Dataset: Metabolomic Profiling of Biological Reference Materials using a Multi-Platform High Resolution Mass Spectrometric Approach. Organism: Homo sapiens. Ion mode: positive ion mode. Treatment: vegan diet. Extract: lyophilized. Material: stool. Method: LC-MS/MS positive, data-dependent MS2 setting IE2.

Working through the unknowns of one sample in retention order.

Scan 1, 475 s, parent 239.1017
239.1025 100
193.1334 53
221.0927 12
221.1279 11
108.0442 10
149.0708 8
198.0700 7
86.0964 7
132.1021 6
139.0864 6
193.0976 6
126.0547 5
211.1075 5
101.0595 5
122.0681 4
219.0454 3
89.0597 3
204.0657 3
Losses from the precursor: CH2O2 to 193.0976. Fragments with one fitting formula: 139.0864 C7H11N2O+, 132.1021 C6H14NO2+, 126.0547 C6H8NO2+, 108.0442 C6H6NO+, 101.0595 C5H9O2+, 89.0597 C4H9O2+, 86.0964 C5H12N+. No formula scored well. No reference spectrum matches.

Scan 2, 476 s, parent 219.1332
132.1017 100 C6H14NO2+
60.0446 82 C2H6NO+
173.1281 58 C8H17N2O2+
86.0962 41 C5H12N+
205.0476 36
177.0544 17
92.0808 12
201.0657 12
162.0545 11
94.0649 11 C6H8N+
60.0474 10
119.0594 10 C7H7N2+
120.0806 8 C8H10N+
148.0390 7
191.0509 7
175.0448 7
87.0556 6 C3H7N2O+
175.1231 6
[M+H]+ of C9H18N2O4; a weak lead is Serylleucine, CC(C)CC(NC(=O)C(N)CO)C(=O)O or something close to it.
Chance of each structure for C9H18N2O4 [M+H]+: Serylleucine, CC(C)CC(NC(=O)C(N)CO)C(=O)O 0.62; Ser-Ile, CCC(C)C(NC(=O)C(N)CO)C(=O)O 0.05; something else 0.33

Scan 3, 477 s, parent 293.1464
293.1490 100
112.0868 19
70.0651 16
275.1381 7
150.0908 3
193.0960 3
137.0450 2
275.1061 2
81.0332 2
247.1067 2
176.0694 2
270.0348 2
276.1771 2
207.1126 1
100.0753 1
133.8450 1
Fragments with one fitting formula: 150.0908 C9H12NO+, 112.0868 C5H10N3+, 100.0753 C5H10NO+, 81.0332 C5H5O+, 70.0651 C4H8N+. No formula scored well. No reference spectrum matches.

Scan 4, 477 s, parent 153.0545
153.0544 100 precursor
109.0759 43
107.0490 42 C7H7O+
135.0438 41 C8H7O2+
125.0596 29 C7H9O2+
111.9681 18
79.0541 13 C6H7+
111.0441 12 C6H7O2+
110.0350 12
129.9789 11
107.0855 10
97.0650 10 C6H9O+
55.0182 9 C3H3O+
125.0705 8
135.0799 7
88.9523 7
83.0129 6 C4H3O2+
111.0801 6
Ion formula C8H9O3+; adduct and structure open.

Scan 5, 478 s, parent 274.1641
274.1644 100 precursor
192.1383 24 C12H18NO+
228.1231 12 C11H18NO4+
228.1590 11 C12H22NO3+
220.1327 9 C13H18NO2+
157.0428 9
256.0786 8
210.0757 7
256.1540 6 C13H22NO4+
70.0652 6 C4H8N+
256.1176 5
238.1066 5
252.1102 5
264.8604 4
112.0757 4 C6H10NO+
101.0598 4 C5H9O2+
140.0703 4 C7H10NO2+
95.0856 4 C7H11+
Ion C13H24NO5+, likely [M+H]+ of C13H23NO5; structure open.

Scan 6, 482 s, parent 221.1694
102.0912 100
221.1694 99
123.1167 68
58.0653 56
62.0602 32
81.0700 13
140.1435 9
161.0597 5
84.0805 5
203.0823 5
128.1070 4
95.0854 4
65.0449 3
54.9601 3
Fragments with one fitting formula: 102.0912 C5H12NO+, 62.0602 C2H8NO+, 58.0653 C3H8N+. No formula scored well. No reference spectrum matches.

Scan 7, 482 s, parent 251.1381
251.1384 100 precursor
80.0494 11 C5H6N+
152.0705 6 C8H10NO2+
138.0527 5
233.1283 4 C13H17N2O2+
154.0472 4
151.0844 3
223.0746 3
154.0844 2
246.0636 2
205.0975 2 C11H13N2O2+
235.9602 2
130.0862 2 C6H12NO2+
152.0591 2
69.0699 1 C5H9+
76.0392 1 C2H6NO2+
72.9220 1
Best ion formula, uncertain: C13H19N2O3+.

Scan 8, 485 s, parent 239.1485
89.0596 100 C4H9O2+
133.0858 47 C6H13O3+
239.1447 11
177.1120 6 C8H17O4+
107.0702 4
151.0966 3
195.1233 3
221.0927 3
[M+H]+ of C10H22O6, probably pentaethylene glycol, OCCOCCOCCOCCOCCO. Class: Organooxygen compounds.
Chance of each structure for C10H22O6 [M+H]+: pentaethylene glycol, OCCOCCOCCOCCOCCO 0.90; something else 0.10

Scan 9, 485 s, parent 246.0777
228.0684 100 C10H14NO3S+
210.0580 24 C10H12NO2S+
182.0632 16 C9H12NOS+
200.1277 4
99.0440 4
218.0918 4
148.0965 3
182.1174 3
Ion C10H16NO4S+, likely [M+H]+ of C10H15NO4S; structure open.
Chance of each structure for C10H15NO4S [M+H]+: O=C(O)CCCCC1SCC2NC(=O)OC21 0.17; O=C(O)CCCCC(=O)NC1CCSC1=O (in silico) 0.05; something else 0.78

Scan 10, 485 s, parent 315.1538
315.1541 100 precursor
271.1645 21 C13H23N2O4+
144.1017 19 C7H14NO2+
101.0596 5 C5H9O2+
126.0909 5 C7H12NO+
116.0704 4 C5H10NO2+
269.1276 3
254.1170 3
154.0858 3 C8H12NO2+
287.1599 3 C13H23N2O5+
136.0756 3 C8H10NO+
98.0964 2 C6H12N+
172.1524 2
253.1535 2 C13H21N2O3+
269.1016 2 C13H17O6+
198.0757 2 C9H12NO4+
265.0819 2
297.1805 2
Best ion formula, uncertain: C14H23N2O6+.

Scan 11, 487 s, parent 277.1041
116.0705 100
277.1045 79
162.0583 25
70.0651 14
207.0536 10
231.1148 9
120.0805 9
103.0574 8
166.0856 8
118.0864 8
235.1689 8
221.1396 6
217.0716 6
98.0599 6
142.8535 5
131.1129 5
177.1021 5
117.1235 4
Fragments with one fitting formula: 120.0805 C8H10N+, 118.0864 C5H12NO2+, 116.0705 C5H10NO2+, 98.0599 C5H8NO+, 70.0651 C4H8N+. No formula scored well. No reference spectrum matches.

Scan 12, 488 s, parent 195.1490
195.1489 100 precursor
70.0652 28 C4H8N+
178.1224 19 C11H16NO+
125.0707 9 C6H9N2O+
112.0866 6
153.0543 6
177.0540 6
149.1069 5 C9H13N2+
89.0595 5
149.0592 4
126.0912 3 C7H12NO+
98.0601 2 C5H8NO+
165.0548 2
133.0861 2
177.0899 2
135.0442 2
185.1672 1
182.8669 1
Best ion formula, uncertain: C11H19N2O+.

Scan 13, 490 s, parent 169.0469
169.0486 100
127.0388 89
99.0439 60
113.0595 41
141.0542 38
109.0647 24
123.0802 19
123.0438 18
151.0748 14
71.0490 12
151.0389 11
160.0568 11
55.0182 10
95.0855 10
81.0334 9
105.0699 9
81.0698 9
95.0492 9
Fragments with one fitting formula: 127.0388 C6H7O3+, 113.0595 C6H9O2+, 99.0439 C5H7O2+, 71.0490 C4H7O+, 55.0182 C3H3O+. Ranked ion formulas (unconfirmed): C6H10NaO4+ 0.09. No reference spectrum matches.

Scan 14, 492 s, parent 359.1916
359.1911 100 precursor
239.1022 16 C11H15N2O4+
86.0598 11 C4H8NO+
200.1034 7 C8H14N3O3+
104.0706 6 C4H10NO2+
231.1344 5 C10H19N2O4+
100.0761 5 C5H10NO+
112.0756 4 C6H10NO+
168.1019 4 C9H14NO2+
87.0442 3 C4H7O2+
86.0965 3 C5H12N+
341.1616 3
211.1084 3
313.1776 3
297.1093 3
196.0957 2 C10H14NO3+
84.0806 2 C5H10N+
357.3550 2
Best ion formula, uncertain: C15H27N4O6+. This ion alone may not settle the call.

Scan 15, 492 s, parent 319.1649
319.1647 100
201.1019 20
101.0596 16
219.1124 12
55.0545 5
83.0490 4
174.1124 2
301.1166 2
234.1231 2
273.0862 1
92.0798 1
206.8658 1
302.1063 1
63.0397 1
Ranked ion formulas (unconfirmed): C17H23N2O4+ 0.78. Under C17H23N2O4+: assigned ions: 219.1124 C12H15N2O2+, 201.1019 C12H13N2O+, 174.1124 C8H16NO3+, 101.0596 C5H9O2+, 83.0490 C5H7O+, 55.0545 C4H7+. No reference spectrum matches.
